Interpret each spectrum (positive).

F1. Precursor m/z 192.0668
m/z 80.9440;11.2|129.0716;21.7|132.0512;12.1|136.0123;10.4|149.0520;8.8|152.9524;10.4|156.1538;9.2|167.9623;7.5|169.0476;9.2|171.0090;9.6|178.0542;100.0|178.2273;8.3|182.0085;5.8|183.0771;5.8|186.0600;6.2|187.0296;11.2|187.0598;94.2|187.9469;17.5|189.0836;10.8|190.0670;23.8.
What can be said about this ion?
Best ion formula, uncertain: C10H10NO3+. Possibly formed in the source. Much of the strong signal is not assigned to this ion. Retention time: 6.7 min.

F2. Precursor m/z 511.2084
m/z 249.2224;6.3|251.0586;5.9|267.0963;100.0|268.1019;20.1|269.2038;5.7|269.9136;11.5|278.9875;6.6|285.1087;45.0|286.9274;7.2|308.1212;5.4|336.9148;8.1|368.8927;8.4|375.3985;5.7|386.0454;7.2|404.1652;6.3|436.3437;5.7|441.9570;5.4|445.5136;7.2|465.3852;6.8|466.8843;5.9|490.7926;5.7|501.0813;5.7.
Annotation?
Composition C30H32NaO6+; not identified further. This scan alone may not settle the call. Much of the strong signal is not assigned to this ion. Retention time: 6.7 min.

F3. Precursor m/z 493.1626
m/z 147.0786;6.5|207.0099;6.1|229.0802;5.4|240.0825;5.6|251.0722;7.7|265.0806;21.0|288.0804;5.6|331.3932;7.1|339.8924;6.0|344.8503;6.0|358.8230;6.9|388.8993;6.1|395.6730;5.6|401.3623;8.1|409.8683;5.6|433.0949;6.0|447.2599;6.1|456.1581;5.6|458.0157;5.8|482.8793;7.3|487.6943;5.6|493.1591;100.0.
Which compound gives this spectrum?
Best ion formula, uncertain: C29H26NaO6+. This scan alone may not settle the call. Retention time: 6.7 min.

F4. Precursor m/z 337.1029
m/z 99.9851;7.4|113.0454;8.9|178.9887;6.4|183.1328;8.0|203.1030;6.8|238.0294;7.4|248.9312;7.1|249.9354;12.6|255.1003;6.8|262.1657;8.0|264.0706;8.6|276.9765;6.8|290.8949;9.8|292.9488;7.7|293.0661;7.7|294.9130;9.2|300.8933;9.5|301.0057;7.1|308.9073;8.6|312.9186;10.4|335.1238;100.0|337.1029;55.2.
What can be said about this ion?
Best ion formula, uncertain: C18H18NaO5+. This scan alone may not settle the call. Retention time: 6.8 min.

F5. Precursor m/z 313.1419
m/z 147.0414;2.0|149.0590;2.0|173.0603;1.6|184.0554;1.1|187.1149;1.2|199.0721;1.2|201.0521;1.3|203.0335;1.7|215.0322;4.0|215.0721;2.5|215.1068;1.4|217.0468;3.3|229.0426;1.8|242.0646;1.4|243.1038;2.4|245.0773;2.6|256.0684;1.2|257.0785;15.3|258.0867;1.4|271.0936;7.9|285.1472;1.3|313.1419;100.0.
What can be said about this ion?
C19H21O4+; most likely C19H20O4 as [M+H]+. No structure assigned. (p = 0.84). Retention time: 6.8 min.
Peak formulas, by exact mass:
313.1419 = C19H21O4+ precursor
285.1472 = C18H21O3+ loss of CO
257.0785 = C15H13O4+ loss of C4H8
215.1068 = C14H15O2+ loss of C5H6O2
215.0721 = C13H11O3+ loss of C6H10O
215.0322 = C12H7O4+ loss of C7H14
203.0335 = C11H7O4+
173.0603 = C11H9O2+
149.0590 = C9H9O2+

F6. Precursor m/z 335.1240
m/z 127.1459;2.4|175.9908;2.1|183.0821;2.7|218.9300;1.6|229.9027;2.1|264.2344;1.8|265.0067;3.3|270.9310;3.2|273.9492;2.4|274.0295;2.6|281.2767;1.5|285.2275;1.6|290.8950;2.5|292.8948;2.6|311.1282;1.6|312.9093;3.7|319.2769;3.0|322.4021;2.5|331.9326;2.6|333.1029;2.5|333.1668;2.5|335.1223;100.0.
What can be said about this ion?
Composition C19H20NaO4+; not identified further. This ion alone may not settle the call. Retention time: 6.8 min.

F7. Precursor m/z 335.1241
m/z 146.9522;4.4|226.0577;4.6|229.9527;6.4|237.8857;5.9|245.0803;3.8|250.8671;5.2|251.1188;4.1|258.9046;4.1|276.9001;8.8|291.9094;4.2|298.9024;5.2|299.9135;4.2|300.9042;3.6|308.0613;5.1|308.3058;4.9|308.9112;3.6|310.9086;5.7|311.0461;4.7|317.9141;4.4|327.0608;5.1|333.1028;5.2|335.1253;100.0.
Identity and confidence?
Composition C19H20NaO4+; not identified further. This ion alone may not settle the call. Retention time: 6.8 min.

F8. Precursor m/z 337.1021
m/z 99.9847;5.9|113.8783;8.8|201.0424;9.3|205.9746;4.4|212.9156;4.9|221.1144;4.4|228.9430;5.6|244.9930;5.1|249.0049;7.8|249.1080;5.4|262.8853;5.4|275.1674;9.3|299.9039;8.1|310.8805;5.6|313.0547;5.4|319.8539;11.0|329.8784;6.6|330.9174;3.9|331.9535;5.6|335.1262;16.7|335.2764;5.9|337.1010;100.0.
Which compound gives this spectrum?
Best ion formula, uncertain: C18H18NaO5+. This scan alone may not settle the call. Retention time: 6.8 min.

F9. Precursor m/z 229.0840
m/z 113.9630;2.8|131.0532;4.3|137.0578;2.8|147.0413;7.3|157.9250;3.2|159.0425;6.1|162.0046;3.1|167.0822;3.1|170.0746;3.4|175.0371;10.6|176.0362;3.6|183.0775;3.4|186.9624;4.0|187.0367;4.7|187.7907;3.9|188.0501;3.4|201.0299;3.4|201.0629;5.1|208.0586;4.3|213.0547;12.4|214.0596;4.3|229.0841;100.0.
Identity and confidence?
Composition C14H13O3+; not identified further. This scan alone may not settle the call. Retention time: 6.8 min.

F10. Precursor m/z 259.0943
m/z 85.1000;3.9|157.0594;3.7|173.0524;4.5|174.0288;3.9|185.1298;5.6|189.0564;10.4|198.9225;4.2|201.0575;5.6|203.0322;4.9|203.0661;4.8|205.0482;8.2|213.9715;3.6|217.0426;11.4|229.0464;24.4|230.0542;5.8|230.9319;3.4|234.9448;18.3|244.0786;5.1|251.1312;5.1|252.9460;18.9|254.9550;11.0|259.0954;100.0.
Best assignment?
Composition C15H15O4+; not identified further. This scan alone may not settle the call. Retention time: 6.9 min.

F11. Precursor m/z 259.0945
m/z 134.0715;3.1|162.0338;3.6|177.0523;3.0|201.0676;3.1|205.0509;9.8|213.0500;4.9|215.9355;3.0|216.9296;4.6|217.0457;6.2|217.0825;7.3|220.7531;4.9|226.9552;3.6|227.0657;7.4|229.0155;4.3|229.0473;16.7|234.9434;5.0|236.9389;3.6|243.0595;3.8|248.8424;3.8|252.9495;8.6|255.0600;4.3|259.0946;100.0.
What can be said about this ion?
Composition C15H15O4+; not identified further. This scan alone may not settle the call. Retention time: 6.9 min.

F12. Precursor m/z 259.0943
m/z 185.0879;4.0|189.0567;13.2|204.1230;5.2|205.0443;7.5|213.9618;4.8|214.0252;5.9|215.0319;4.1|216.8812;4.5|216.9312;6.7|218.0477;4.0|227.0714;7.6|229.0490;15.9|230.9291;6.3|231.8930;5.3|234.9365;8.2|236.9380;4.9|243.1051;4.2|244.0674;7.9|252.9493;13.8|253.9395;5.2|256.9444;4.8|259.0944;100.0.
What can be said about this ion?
Composition C15H15O4+; not identified further. This scan alone may not settle the call. Retention time: 6.9 min.

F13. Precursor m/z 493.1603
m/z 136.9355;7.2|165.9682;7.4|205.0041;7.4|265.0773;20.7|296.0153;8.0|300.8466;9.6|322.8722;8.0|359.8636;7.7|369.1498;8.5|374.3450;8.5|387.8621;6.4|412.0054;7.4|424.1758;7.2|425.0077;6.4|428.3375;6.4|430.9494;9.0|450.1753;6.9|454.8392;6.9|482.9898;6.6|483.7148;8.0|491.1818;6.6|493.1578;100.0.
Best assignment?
Best ion formula, uncertain: C29H26NaO6+. This scan alone may not settle the call. Retention time: 7.0 min.

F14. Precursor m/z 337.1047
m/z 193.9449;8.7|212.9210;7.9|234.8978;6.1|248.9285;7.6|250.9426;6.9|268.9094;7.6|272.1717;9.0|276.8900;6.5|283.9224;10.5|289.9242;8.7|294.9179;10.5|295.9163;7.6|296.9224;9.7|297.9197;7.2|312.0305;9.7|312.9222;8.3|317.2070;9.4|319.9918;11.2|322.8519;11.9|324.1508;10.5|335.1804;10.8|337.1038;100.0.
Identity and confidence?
Best ion formula, uncertain: C20H17O5+. This scan alone may not settle the call. Retention time: 7.0 min.

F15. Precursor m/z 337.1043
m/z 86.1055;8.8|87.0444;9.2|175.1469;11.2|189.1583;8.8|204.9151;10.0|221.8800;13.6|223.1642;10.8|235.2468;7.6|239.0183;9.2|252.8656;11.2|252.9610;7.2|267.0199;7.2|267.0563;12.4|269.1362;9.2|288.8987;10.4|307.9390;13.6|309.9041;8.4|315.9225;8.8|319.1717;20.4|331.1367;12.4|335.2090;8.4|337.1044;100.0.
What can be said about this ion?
Best ion formula, uncertain: C20H17O5+. This scan alone may not settle the call. Retention time: 7.0 min.

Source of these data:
Sample origin: Citrus sinensis
MS platform: maXis 4G
Preparation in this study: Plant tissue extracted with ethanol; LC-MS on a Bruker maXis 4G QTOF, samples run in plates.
Genotype: rootstock: Cleopatra Mandarin
Material: Leaf
Strain: Temple
Hlb disease rating: 3.5
Data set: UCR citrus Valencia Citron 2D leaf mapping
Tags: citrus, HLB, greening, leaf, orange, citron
